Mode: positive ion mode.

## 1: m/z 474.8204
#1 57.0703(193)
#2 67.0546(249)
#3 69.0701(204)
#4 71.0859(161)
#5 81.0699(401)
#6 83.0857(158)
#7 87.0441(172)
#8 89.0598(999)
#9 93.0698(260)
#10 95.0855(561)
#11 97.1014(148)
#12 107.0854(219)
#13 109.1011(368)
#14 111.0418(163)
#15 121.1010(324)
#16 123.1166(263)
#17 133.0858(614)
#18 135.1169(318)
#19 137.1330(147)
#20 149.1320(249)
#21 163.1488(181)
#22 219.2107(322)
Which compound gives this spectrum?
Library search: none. Formula: undetermined. Small ions: 149.1320 C11H17+, 137.1330 C10H17+, 135.1169 C10H15+, 123.1166 C9H15+, 121.1010 C9H13+, 109.1011 C8H13+, 107.0854 C8H11+, 97.1014 C7H13+, 95.0855 C7H11+, 93.0698 C7H9+, 89.0598 C4H9O2+, 87.0441 C4H7O2+, 83.0857 C6H11+, 81.0699 C6H9+, 71.0859 C5H11+, 69.0701 C5H9+, 67.0546 C5H7+, 57.0703 C4H9+. Possible markers: 89.0598 (polyethylene glycol unit). Elutes at 7.0 min.

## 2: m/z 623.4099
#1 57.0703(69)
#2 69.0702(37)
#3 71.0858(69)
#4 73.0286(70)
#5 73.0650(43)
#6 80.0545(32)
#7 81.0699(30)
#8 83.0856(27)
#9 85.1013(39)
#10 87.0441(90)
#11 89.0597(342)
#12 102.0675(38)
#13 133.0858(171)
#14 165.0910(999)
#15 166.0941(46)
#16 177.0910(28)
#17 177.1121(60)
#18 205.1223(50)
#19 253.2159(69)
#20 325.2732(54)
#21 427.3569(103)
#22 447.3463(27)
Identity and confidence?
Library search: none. Candidate ion formulas, none certain: C30H59N2O11+ (93% of fragment height). Small ions: 89.0597 C4H9O2+, 87.0441 C4H7O2+, 73.0286 C3H5O2+, 71.0858 C5H11+, 57.0703 C4H9+. Possible markers: 89.0597 (polyethylene glycol unit). Elutes at 7.0 min.

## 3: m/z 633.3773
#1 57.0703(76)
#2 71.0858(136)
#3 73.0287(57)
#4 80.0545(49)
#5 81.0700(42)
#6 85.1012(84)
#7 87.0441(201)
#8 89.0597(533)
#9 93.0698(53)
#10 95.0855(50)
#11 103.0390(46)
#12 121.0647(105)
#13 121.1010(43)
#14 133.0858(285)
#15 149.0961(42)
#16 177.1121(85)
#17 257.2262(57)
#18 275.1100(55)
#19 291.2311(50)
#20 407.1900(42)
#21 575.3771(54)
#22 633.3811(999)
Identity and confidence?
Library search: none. Formula: undetermined. Small ions: 149.0961 C10H13O+, 121.1010 C9H13+, 121.0647 C8H9O+, 103.0390 C4H7O3+, 95.0855 C7H11+, 93.0698 C7H9+, 89.0597 C4H9O2+, 87.0441 C4H7O2+, 85.1012 C6H13+, 81.0700 C6H9+, 73.0287 C3H5O2+, 71.0858 C5H11+, 57.0703 C4H9+. Possible markers: 89.0597 (polyethylene glycol unit). Elutes at 6.6 min.

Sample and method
Source: Homo sapiens
MS platform: Q Exactive
Study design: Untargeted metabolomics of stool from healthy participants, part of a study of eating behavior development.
Material: stool
Extract: ethanol-water (9:1)
Method: C18 RP-UHPLC, Q Exactive, positive mode
Clinical group: healthy
Study: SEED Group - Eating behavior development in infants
